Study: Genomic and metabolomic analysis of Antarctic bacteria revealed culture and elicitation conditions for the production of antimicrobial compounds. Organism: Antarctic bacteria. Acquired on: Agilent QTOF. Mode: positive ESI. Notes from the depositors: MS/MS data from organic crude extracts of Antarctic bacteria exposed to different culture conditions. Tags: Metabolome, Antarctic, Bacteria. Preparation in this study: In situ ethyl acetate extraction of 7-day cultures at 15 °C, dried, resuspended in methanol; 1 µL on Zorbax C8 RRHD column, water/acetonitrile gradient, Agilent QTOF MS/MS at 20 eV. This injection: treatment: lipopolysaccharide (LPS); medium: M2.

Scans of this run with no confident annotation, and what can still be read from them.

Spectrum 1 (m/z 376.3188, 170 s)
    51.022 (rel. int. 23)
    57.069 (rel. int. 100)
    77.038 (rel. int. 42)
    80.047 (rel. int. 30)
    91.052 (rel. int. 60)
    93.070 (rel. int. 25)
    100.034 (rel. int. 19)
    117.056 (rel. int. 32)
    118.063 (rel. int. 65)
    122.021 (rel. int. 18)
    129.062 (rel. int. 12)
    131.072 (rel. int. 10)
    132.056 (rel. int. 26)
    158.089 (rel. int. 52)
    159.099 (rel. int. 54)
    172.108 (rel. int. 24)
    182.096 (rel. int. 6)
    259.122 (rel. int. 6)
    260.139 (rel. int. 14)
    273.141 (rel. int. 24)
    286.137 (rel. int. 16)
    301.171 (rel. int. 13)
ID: By mass alone: 93.070 C7H9+, 57.069 C4H9+.

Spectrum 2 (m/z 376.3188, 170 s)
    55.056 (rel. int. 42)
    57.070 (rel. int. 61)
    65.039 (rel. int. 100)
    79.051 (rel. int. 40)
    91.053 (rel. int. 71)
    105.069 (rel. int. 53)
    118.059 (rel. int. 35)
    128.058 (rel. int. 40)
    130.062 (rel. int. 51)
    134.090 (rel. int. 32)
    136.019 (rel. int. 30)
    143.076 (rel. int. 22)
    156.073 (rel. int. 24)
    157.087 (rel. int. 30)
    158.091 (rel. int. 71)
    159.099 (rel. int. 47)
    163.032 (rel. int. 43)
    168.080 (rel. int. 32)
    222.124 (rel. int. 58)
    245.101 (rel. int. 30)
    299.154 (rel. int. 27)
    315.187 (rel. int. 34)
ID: A weak lead: NAE 22:4, C24H41NO2, [M+H]+. Much of the strong signal is not assigned to this ion.

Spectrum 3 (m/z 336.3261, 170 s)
    53.037 (rel. int. 26) "C4H5+"
    55.017 (rel. int. 20) "C3H3O+"
    55.054 (rel. int. 100) "C4H7+"
    56.048 (rel. int. 22) "C3H6N+"
    57.068 (rel. int. 14) "C4H9+"
    58.064 (rel. int. 11) "C3H8N+"
    67.052 (rel. int. 28)
    69.031 (rel. int. 9)
    69.068 (rel. int. 18) "C5H9+"
    72.044 (rel. int. 4) "C3H6NO+"
    77.038 (rel. int. 14) "C6H5+"
    79.054 (rel. int. 22) "C6H7+"
    81.070 (rel. int. 19) "C6H9+"
    84.042 (rel. int. 7)
    91.050 (rel. int. 6)
    95.083 (rel. int. 4)
    117.058 (rel. int. 8)
    130.060 (rel. int. 3)
    157.088 (rel. int. 3)
    168.080 (rel. int. 5)
    229.087 (rel. int. 11)
    267.100 (rel. int. 10)
ID: A weak lead: FA 22:2 amide, C22H41NO, [M+H]+.

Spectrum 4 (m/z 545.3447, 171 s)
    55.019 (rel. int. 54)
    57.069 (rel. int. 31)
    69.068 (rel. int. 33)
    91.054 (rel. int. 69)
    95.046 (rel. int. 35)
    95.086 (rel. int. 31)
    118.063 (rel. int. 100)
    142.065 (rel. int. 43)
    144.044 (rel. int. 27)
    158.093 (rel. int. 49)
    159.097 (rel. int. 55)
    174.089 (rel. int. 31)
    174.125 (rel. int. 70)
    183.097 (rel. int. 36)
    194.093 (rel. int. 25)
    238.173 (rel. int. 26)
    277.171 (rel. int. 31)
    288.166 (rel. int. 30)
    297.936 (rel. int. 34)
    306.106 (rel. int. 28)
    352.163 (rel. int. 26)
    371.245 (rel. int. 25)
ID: By mass alone: 142.065 C10H8N+, 95.086 C7H11+, 91.054 C7H7+, 69.068 C5H9+, 57.069 C4H9+, 55.019 C3H3O+.

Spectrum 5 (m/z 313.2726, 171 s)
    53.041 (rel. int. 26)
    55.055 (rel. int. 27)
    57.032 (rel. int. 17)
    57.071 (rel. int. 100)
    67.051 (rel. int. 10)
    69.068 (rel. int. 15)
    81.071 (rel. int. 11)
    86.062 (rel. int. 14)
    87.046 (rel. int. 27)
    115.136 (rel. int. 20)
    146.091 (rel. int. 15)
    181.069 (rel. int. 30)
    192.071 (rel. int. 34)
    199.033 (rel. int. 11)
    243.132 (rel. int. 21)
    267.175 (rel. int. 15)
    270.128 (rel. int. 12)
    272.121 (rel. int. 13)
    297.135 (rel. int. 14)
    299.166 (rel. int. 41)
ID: Best ion formula, uncertain: C19H37O3+. Much of the strong signal is not assigned to this ion.

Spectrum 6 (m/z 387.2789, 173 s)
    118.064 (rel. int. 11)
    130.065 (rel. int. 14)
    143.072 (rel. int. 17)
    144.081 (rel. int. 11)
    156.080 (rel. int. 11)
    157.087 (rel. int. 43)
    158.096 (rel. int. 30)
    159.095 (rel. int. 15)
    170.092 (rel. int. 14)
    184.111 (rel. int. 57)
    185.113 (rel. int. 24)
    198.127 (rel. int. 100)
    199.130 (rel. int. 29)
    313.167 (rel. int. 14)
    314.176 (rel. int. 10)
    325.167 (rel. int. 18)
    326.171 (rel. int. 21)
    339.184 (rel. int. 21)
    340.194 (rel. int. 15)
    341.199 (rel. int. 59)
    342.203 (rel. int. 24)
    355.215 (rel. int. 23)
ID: Best ion formula, uncertain: C27H35N2+.

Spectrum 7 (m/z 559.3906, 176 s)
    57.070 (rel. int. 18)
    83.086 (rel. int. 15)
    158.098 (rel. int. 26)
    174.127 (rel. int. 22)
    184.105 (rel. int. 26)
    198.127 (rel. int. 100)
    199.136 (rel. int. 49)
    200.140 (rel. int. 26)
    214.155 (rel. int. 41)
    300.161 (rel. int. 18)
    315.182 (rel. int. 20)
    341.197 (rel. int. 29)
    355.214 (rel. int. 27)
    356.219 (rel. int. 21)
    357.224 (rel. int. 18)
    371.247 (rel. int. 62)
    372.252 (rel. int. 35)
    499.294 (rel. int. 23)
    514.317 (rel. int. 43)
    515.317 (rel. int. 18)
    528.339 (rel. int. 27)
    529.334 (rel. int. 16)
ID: By mass alone: 83.086 C6H11+, 57.070 C4H9+.

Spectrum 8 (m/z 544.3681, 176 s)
    118.065 (rel. int. 19) "C8H8N+"
    132.080 (rel. int. 11) "C9H10N+"
    144.080 (rel. int. 12) "C10H10N+"
    145.085 (rel. int. 11)
    157.090 (rel. int. 10)
    158.094 (rel. int. 11)
    171.104 (rel. int. 14)
    174.126 (rel. int. 25) "C12H16N+"
    184.111 (rel. int. 37) "C13H14N+"
    198.128 (rel. int. 100) "C14H16N+"
    199.136 (rel. int. 50)
    200.138 (rel. int. 26)
    300.153 (rel. int. 12)
    315.188 (rel. int. 11)
    341.200 (rel. int. 17) "C24H25N2+"
    342.194 (rel. int. 15) "C23H24N3+"
    356.221 (rel. int. 13)
    357.229 (rel. int. 14) "C25H29N2+"
    498.288 (rel. int. 16)
    512.312 (rel. int. 11)
    514.315 (rel. int. 11) "C36H40N3+"
    515.318 (rel. int. 13)
ID: Best ion formula, uncertain: C38H46N3+.
Candidates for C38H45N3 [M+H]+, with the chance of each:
  CC1=CC(C)(C)Nc2ccc(Cc3cc(Cc4ccc5c(c4)C(C)=CC(C)(C)N5)c4c(c3)C(C)=CC(C)(C)N4)cc21: 11%
  CC1=CC(C)(C)Nc2ccc(C(C)(c3ccc4c(c3)C(C)=CC(C)(C)N4)c3ccc4c(c3)C(C)=CC(C)(C)N4)cc21 (in silico): 10%
  other: 79%
